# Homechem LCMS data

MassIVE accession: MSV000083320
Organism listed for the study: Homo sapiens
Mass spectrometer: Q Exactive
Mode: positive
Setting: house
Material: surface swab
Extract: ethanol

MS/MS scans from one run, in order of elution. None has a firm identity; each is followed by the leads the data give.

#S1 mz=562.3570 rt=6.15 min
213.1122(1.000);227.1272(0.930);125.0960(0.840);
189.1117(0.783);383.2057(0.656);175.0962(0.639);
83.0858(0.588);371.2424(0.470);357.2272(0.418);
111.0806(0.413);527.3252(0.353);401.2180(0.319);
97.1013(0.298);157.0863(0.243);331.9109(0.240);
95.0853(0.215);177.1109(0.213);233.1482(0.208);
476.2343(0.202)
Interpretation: Best ion formula, uncertain: C28H52NO10+.
Assigned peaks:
  83.0858 C6H11+
  95.0853 C7H11+
  97.1013 C7H13+
  111.0806 C7H11O+
  125.0960 C8H13O+
  157.0863 C8H13O3+
  175.0962 C8H15O4+
  189.1117 C9H17O4+
  213.1122 C11H17O4+
  227.1272 C12H19O4+
  357.2272 C19H33O6+
  371.2424 C20H35O6+ loss of C8H17NO4
  401.2180 C20H33O8+ loss of C8H19NO2

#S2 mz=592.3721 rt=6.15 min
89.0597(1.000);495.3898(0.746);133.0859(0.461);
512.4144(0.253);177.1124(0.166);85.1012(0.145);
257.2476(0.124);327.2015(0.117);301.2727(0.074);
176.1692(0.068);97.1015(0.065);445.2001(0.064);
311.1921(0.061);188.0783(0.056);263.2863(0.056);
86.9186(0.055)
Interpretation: Tentatively CCCCCCCCCCCCOCCOCCOCCOCCOCCOCCOCCOS(=O)(=O)O or a related isomer (C26H54O11S, [M+NH4]+). Likely class: Organic sulfuric acids and derivatives. (p = 0.56).
Assigned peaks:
  85.1012 C6H13+
  89.0597 C4H9O2+
  97.1015 C7H13+
  133.0859 C6H13O3+
  177.1124 C8H17O4+
  257.2476 C16H33O2+
  301.2727 C18H37O3+
  327.2015 C14H31O8+
  495.3898 C26H55O8+ loss of H3NO3S
Ranked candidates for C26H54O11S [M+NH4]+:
  0.56 CCCCCCCCCCCCOCCOCCOCCOCCOCCOCCOCCOS(=O)(=O)O
  0.44 not listed

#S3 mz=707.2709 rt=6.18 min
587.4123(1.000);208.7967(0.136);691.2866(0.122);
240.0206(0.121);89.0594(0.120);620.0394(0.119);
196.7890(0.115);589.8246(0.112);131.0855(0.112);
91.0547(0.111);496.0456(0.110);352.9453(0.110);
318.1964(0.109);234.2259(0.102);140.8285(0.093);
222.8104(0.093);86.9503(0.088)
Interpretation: Small ions: 131.0855 C10H11+, 91.0547 C7H7+, 89.0594 C4H9O2+.

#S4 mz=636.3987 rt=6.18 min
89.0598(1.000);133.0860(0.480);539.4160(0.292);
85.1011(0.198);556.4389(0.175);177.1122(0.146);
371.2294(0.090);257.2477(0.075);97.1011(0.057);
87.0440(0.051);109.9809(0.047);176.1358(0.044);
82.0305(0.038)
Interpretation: [M+NH4]+ of C28H58O12S; probably CCCCCCCCCCCCOCCOCCOCCOCCOCCOCCOCCOCCOS(=O)(=O)O or a near isomer. Likely class: Organic sulfuric acids and derivatives. (p = 0.71).
Assigned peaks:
  85.1011 C6H13+
  87.0440 C4H7O2+
  89.0598 C4H9O2+
  97.1011 C7H13+
  133.0860 C6H13O3+
  177.1122 C8H17O4+
  257.2477 C16H33O2+
  539.4160 C28H59O9+ loss of H3NO3S
Ranked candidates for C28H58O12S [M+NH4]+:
  0.71 CCCCCCCCCCCCOCCOCCOCCOCCOCCOCCOCCOCCOS(=O)(=O)O
  0.29 not listed

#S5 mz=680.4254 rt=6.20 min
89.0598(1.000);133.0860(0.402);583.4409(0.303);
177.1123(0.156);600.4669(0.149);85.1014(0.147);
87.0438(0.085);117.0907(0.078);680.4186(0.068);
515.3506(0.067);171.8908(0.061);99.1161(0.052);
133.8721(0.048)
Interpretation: Tentatively CCCCCCCCCCCCOCCOCCOCCOCCOCCOCCOCCOCCOCCOS(=O)(=O)O or a related isomer (C30H62O13S, [M+NH4]+). Likely class: Organic sulfuric acids and derivatives. (p = 0.57).
Assigned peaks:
  85.1014 C6H13+
  87.0438 C4H7O2+
  89.0598 C4H9O2+
  99.1161 C7H15+
  117.0907 C6H13O2+
  133.0860 C6H13O3+
  177.1123 C8H17O4+
  583.4409 C30H63O10+ loss of H3NO3S
  680.4186 C30H66NO13S+ precursor
Ranked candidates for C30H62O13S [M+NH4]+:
  0.57 CCCCCCCCCCCCOCCOCCOCCOCCOCCOCCOCCOCCOCCOS(=O)(=O)O
  0.43 not listed

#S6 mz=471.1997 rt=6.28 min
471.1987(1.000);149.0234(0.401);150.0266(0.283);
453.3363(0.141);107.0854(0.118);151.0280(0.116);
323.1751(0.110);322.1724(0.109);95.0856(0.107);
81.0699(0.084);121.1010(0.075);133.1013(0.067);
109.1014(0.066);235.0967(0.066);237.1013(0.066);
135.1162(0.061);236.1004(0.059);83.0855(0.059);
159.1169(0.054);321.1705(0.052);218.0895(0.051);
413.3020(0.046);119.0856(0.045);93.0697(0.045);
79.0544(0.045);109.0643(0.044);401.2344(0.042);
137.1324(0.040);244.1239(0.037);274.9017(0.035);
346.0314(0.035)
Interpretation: Best ion formula, uncertain: C24H32NaO8+. Another ion of the same compound would help confirm this. (p = 0.78).
Assigned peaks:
  79.0544 C6H7+
  81.0699 C6H9+
  83.0855 C6H11+
  93.0697 C7H9+
  95.0856 C7H11+
  107.0854 C8H11+
  109.0643 C7H9O+
  109.1014 C8H13+
  119.0856 C9H11+
  121.1010 C9H13+
  133.1013 C10H13+
  135.1162 C10H15+
  137.1324 C10H17+
  149.0234 C8H5O3+
  159.1169 C12H15+
  235.0967 C13H15O4+
  321.1705 C18H25O5+ loss of C6H7NaO3
  471.1987 C24H32NaO8+ precursor

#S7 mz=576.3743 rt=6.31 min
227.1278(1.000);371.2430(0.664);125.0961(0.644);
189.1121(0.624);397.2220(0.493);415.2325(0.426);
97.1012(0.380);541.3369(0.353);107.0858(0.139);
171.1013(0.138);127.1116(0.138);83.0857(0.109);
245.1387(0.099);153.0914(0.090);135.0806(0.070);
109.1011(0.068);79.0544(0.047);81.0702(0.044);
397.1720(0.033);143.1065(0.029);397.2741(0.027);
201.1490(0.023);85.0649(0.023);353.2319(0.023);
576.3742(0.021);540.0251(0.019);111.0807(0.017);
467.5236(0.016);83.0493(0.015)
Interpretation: Best ion formula, uncertain: C29H54NO10+.
Assigned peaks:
  79.0544 C6H7+
  81.0702 C6H9+
  83.0857 C6H11+
  97.1012 C7H13+
  107.0858 C8H11+
  109.1011 C8H13+
  125.0961 C8H13O+
  127.1116 C8H15O+
  135.0806 C9H11O+
  153.0914 C9H13O2+
  171.1013 C9H15O3+
  189.1121 C9H17O4+
  227.1278 C12H19O4+
  245.1387 C12H21O5+
  371.2430 C20H35O6+
  415.2325 C21H35O8+ loss of C8H19NO2
  541.3369 C29H49O9+ loss of H2O + NH3
  576.3742 C29H54NO10+ precursor

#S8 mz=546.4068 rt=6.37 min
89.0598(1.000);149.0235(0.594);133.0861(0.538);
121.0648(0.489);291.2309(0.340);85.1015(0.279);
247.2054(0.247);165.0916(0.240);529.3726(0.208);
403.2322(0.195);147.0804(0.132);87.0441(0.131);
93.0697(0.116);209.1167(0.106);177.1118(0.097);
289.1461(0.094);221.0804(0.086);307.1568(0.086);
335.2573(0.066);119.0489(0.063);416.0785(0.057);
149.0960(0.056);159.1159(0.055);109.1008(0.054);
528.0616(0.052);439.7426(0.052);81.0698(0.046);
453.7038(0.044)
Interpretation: Small ions: 165.0916 C10H13O2+, 149.0960 C10H13O+, 133.0861 C6H13O3+, 121.0648 C8H9O+, 109.1008 C8H13+, 93.0697 C7H9+, 89.0598 C4H9O2+, 87.0441 C4H7O2+, 85.1015 C6H13+.

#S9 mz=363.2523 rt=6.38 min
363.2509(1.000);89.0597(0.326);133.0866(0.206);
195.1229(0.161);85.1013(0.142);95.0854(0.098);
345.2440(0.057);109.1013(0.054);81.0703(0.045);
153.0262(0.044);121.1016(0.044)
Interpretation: Small ions: 121.1016 C9H13+, 109.1013 C8H13+, 95.0854 C7H11+, 89.0597 C4H9O2+, 85.1013 C6H13+, 81.0703 C6H9+.

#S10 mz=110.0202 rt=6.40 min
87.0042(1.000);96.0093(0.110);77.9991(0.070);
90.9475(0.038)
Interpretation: Probably not a sample metabolite as such: magnesium adduct ion, MgC2H4N3O+. (p = 0.92)

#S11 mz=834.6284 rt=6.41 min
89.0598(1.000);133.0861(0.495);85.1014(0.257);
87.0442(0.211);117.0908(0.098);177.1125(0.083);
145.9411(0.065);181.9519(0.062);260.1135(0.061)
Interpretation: Small ions: 133.0861 C6H13O3+, 117.0908 C6H13O2+, 89.0598 C4H9O2+, 87.0442 C4H7O2+, 85.1014 C6H13+.

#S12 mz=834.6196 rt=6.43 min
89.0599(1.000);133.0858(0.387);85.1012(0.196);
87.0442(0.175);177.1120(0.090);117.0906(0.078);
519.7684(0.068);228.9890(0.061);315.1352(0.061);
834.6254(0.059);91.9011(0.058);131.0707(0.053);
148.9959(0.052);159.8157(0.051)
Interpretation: Small ions: 133.0858 C6H13O3+, 131.0707 C6H11O3+, 117.0906 C6H13O2+, 89.0599 C4H9O2+, 87.0442 C4H7O2+, 85.1012 C6H13+.

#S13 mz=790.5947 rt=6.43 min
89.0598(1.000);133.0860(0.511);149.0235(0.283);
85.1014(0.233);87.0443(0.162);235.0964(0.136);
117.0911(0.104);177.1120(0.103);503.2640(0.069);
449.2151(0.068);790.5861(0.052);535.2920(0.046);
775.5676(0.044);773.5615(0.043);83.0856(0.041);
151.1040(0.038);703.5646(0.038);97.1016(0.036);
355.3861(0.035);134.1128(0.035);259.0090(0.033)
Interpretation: Small ions: 133.0860 C6H13O3+, 117.0911 C6H13O2+, 89.0598 C4H9O2+, 87.0443 C4H7O2+, 85.1014 C6H13+.

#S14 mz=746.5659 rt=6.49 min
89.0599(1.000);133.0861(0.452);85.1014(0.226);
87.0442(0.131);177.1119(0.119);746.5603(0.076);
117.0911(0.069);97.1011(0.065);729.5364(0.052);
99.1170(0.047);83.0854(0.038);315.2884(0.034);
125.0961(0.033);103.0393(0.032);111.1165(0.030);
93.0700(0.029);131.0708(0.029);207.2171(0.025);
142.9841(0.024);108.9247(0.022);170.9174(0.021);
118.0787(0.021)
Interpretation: Best ion formula, uncertain: C37H80NO13+. This scan alone may not settle the call. (p = 0.50).
Assigned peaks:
  85.1014 C6H13+
  87.0442 C4H7O2+
  89.0599 C4H9O2+
  97.1011 C7H13+
  99.1170 C7H15+
  117.0911 C6H13O2+
  133.0861 C6H13O3+
  177.1119 C8H17O4+
  729.5364 C37H77O13+ loss of NH3
  746.5603 C37H80NO13+ precursor

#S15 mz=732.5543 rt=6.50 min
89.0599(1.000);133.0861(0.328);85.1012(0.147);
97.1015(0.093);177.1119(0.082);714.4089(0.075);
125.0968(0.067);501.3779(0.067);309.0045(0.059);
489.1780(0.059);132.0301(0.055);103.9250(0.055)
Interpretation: Best ion formula, uncertain: C40H79NO8P+. This spectrum alone may not be enough to confirm it. (p = 0.63).
Assigned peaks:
  85.1012 C6H13+
  97.1015 C7H13+
  125.0968 C8H13O+
Ranked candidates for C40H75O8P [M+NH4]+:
  0.19 CCCCCC=CCC=CCCCCCCCC(=O)OC(COC(=O)CCCCCCCCCCCCCCC)COP(=O)(O)OCCC
  0.08 CCCCCC=CCC=CCCCCCCCCCC(=O)OC(COC(=O)CCCCCCCCCCCCCCC)COP(=O)(O)OC
  0.06 CCCCCCCCC=CCCCCCCCC(=O)OCC(COP(=O)(O)OC)OC(=O)CCCCCCCC=CCCCCCCCC
  0.67 not listed

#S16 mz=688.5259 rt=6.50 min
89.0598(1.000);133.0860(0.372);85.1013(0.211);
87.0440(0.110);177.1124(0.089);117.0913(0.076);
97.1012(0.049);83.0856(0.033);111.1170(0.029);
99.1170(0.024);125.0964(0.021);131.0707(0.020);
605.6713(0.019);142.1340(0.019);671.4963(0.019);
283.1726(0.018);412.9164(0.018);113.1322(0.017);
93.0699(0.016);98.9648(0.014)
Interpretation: Small ions: 133.0860 C6H13O3+, 117.0913 C6H13O2+, 89.0598 C4H9O2+, 87.0440 C4H7O2+, 85.1013 C6H13+.
